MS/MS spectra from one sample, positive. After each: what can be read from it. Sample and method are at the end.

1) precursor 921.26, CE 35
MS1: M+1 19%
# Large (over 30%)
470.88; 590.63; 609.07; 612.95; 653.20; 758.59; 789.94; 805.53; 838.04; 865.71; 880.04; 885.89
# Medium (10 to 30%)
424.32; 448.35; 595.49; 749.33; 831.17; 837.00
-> Ion formula probably C42H47O23+. The selected precursor is its M+2 isotope peak. RT 20.6 min.

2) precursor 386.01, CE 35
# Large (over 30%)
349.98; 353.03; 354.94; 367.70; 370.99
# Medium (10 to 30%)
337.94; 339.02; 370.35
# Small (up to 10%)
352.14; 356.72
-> Reads as inorganic or metal-containing ion. This scan alone may not settle the call. RT 22.5 min.

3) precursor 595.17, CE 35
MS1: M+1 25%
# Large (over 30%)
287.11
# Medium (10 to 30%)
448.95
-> Tentatively Cyanidin-3-O-rutinoside, CC1OC(OCC2OC(Oc3cc4c(O)cc(O)cc4[o+]c3-c3ccc(O)c(O)c3)C(O)C(O)C2O)C(O)C(O)C1O or a related isomer (C27H31O15, [M]+). Class: Flavonoids. This scan alone may not settle the call. RT 22.3 min.
Ranked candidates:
0.52 Cyanidin-3-O-rutinoside, CC1OC(OCC2OC(Oc3cc4c(O)cc(O)cc4[o+]c3-c3ccc(O)c(O)c3)C(O)C(O)C2O)C(O)C(O)C1O as [M]+
0.04 kaempferol-3-O-rutinoside, CC1OC(OCC2OC(Oc3c(-c4ccc(O)cc4)oc4cc(O)cc(O)c4c3=O)C(O)C(O)C2O)C(O)C(O)C1O as [M+H]+
0.44 not listed

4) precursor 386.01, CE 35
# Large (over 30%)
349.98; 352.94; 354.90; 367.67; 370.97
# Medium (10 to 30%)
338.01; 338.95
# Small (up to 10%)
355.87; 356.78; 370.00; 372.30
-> Reads as inorganic or metal-containing ion. RT 21.0 min.

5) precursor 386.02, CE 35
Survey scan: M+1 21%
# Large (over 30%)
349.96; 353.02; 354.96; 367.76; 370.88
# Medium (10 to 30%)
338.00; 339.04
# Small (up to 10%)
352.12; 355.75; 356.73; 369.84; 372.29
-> Reads as inorganic or metal-containing ion. RT 22.2 min.

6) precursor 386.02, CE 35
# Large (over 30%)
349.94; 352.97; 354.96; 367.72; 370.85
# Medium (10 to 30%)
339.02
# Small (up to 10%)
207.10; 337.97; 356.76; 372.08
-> Reads as inorganic or metal-containing ion. RT 22.5 min.

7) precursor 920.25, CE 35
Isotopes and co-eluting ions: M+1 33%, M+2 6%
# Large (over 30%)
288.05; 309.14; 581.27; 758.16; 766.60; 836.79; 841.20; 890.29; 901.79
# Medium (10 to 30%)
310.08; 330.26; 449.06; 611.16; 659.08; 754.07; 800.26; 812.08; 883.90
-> Ion formula probably C42H47O23+. The selected precursor is its M+1 isotope peak. RT 20.6 min.

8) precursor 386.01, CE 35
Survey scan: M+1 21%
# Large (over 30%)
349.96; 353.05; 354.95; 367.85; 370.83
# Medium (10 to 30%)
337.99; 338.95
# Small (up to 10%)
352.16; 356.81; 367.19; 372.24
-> Reads as inorganic or metal-containing ion. RT 21.3 min.

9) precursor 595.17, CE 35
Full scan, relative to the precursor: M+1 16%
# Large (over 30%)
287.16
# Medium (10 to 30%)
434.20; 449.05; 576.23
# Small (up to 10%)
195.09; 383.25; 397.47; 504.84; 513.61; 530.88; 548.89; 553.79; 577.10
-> Ion formula probably C27H31O15+. This scan alone may not settle the call. RT 22.5 min.

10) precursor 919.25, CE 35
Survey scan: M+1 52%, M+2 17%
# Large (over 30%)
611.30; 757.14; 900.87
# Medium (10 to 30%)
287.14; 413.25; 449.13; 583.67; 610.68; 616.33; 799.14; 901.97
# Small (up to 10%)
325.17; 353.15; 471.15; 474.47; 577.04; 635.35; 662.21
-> Tentatively Cyanidin 3-xylosyl(feruloylglucosyl)galactoside, COc1cc(C=CC(=O)OCC2OC(OCC3OC(Oc4cc5c(O)cc(O)cc5[o+]c4-c4ccc(O)c(O)c4)C(OC4OCC(O)C(O)C4O)C(O)C3O)C(O)C(O)C2O)ccc1O or a related isomer (C42H47O23, [M]+). This scan alone may not settle the call. RT 20.6 min.
Ranked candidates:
0.13 Cyanidin 3-xylosyl(feruloylglucosyl)galactoside, COc1cc(C=CC(=O)OCC2OC(OCC3OC(Oc4cc5c(O)cc(O)cc5[o+]c4-c4ccc(O)c(O)c4)C(OC4OCC(O)C(O)C4O)C(O)C3O)C(O)C(O)C2O)ccc1O as [M]+
0.03 CC1OC(Oc2cc(O)c3c(=O)c(OC4OC(CO)C(O)C(O)C4O)c(-c4ccc(O)cc4)oc3c2)C(O)C(OC2OC(COC(=O)C=Cc3ccc(O)c(O)c3)C(O)C(O)C2O)C1O as [M+H]+
0.03 COc1cc(C=CC(=O)OCC2OC(OCC3OC(Oc4cc5c(O)cc(O)cc5[o+]c4-c4ccc(O)c(O)c4)C(OCC4OC(O)C(O)C4O)C(O)C3O)C(O)C(O)C2O)ccc1O as [M]+
0.03 COc1cc(C=CC(=O)OCC2OC(OCC3OC(Oc4cc5c(O)cc(=O)cc-5oc4-c4ccc(O)c(O)c4)C(OC4OCC(O)C(O)C4O)C(O)C3O)C(O)C(O)C2O)ccc1O as [M+H]+
0.78 not listed

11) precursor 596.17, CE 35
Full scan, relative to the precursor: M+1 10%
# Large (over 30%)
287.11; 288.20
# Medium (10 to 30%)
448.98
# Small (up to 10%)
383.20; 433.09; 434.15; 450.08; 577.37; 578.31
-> Tentatively Cyanidin-3-O-rutinoside, CC1OC(OCC2OC(Oc3cc4c(O)cc(O)cc4[o+]c3-c3ccc(O)c(O)c3)C(O)C(O)C2O)C(O)C(O)C1O or a related isomer (C27H31O15, [M]+). The selected precursor is its M+1 isotope peak. RT 22.3 min.

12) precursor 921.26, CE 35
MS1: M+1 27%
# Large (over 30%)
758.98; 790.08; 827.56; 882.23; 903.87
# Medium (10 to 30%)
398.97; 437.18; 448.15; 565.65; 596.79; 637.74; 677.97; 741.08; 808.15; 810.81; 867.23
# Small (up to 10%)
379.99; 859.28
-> Ion formula probably C42H47O23+. The selected precursor is its M+2 isotope peak. RT 20.6 min.

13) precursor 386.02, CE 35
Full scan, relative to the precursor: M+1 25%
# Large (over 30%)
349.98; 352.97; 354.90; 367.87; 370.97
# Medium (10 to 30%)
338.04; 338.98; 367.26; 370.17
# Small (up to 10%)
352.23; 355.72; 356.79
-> Reads as inorganic or metal-containing ion. RT 22.4 min.

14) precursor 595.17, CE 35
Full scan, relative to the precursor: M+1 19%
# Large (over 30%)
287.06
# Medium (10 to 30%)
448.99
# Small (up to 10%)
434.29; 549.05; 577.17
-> Tentatively Cyanidin-3-O-rutinoside, CC1OC(OCC2OC(Oc3cc4c(O)cc(O)cc4[o+]c3-c3ccc(O)c(O)c3)C(O)C(O)C2O)C(O)C(O)C1O or a related isomer (C27H31O15, [M]+). This scan alone may not settle the call. RT 22.4 min.
Ranked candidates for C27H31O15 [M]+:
0.52 Cyanidin-3-O-rutinoside, CC1OC(OCC2OC(Oc3cc4c(O)cc(O)cc4[o+]c3-c3ccc(O)c(O)c3)C(O)C(O)C2O)C(O)C(O)C1O
0.48 not listed

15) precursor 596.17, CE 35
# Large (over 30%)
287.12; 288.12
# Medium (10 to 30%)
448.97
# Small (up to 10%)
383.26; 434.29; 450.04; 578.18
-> Ion formula probably C27H31O15+. The selected precursor is its M+1 isotope peak. RT 22.4 min.

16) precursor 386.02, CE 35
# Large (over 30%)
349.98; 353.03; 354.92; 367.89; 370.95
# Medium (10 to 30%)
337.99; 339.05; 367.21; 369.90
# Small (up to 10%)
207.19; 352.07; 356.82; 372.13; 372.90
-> Reads as inorganic or metal-containing ion. RT 22.5 min.

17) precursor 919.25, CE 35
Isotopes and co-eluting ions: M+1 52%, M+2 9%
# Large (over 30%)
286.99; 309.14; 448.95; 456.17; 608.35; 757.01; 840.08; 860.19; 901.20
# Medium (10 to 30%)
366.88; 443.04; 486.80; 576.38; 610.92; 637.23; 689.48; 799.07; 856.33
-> Ion formula probably C42H47O23+. This scan alone may not settle the call. RT 20.7 min.

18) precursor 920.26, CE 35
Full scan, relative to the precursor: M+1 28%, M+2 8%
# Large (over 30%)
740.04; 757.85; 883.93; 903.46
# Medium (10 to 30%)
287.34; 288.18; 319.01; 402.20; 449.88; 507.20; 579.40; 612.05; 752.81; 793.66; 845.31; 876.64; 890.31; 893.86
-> Ion formula probably C42H47O23+. The selected precursor is its M+1 isotope peak. RT 20.6 min.

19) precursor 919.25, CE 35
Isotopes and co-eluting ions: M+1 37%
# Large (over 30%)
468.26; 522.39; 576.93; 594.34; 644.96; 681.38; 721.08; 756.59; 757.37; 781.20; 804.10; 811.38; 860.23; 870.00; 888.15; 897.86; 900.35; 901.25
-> Ion formula probably C42H47O23+. This scan alone may not settle the call. RT 22.5 min.

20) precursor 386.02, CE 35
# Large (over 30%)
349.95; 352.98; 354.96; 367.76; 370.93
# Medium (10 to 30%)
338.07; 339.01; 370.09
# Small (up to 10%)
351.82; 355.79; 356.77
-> Reads as inorganic or metal-containing ion. RT 21.1 min.

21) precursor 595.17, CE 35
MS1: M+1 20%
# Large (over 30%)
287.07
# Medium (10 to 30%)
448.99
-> Tentatively Cyanidin-3-O-rutinoside, CC1OC(OCC2OC(Oc3cc4c(O)cc(O)cc4[o+]c3-c3ccc(O)c(O)c3)C(O)C(O)C2O)C(O)C(O)C1O or a related isomer (C27H31O15, [M]+). Class: Flavonoids. This scan alone may not settle the call. RT 22.4 min.
Ranked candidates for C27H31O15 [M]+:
0.28 Cyanidin-3-O-rutinoside, CC1OC(OCC2OC(Oc3cc4c(O)cc(O)cc4[o+]c3-c3ccc(O)c(O)c3)C(O)C(O)C2O)C(O)C(O)C1O
0.72 not listed

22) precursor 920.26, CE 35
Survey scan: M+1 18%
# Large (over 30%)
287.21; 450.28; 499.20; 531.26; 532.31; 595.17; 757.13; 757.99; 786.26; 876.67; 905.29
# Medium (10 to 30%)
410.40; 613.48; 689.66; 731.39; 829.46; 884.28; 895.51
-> Ion formula probably C42H47O23+. The selected precursor is its M+1 isotope peak. RT 20.7 min.

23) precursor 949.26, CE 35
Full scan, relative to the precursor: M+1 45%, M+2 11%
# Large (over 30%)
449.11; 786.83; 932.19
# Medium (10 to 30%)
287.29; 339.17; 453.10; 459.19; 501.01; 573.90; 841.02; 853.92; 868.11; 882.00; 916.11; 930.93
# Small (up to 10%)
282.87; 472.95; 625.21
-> Ion formula probably C43H49O24+. RT 20.8 min.

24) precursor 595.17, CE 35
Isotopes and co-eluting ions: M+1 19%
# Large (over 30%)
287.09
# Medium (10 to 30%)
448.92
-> Tentatively Cyanidin-3-O-rutinoside, CC1OC(OCC2OC(Oc3cc4c(O)cc(O)cc4[o+]c3-c3ccc(O)c(O)c3)C(O)C(O)C2O)C(O)C(O)C1O or a related isomer (C27H31O15, [M]+). This scan alone may not settle the call. RT 22.3 min.
Ranked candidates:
0.52 Cyanidin-3-O-rutinoside, CC1OC(OCC2OC(Oc3cc4c(O)cc(O)cc4[o+]c3-c3ccc(O)c(O)c3)C(O)C(O)C2O)C(O)C(O)C1O as [M]+
0.04 kaempferol-3-O-rutinoside, CC1OC(OCC2OC(Oc3c(-c4ccc(O)cc4)oc4cc(O)cc(O)c4c3=O)C(O)C(O)C2O)C(O)C(O)C1O as [M+H]+
0.44 not listed

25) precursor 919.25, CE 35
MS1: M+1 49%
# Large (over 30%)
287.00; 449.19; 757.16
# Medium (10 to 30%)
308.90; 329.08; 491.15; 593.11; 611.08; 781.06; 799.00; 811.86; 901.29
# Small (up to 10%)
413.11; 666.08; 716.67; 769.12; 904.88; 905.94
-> Ion formula probably C42H47O23+. RT 20.6 min.

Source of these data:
Listed for the study as a whole: Allium tuberosum, Allium fistulosum x Allium tuberosum, Allium fistulosum, blank sample
Instrument: LTQ-FT (Thermo Fisher Scientific)
Sample: organism: Allium fistulosum x Allium tuberosum; tissue: leaf; cultivar: Nakamidori
Dataset: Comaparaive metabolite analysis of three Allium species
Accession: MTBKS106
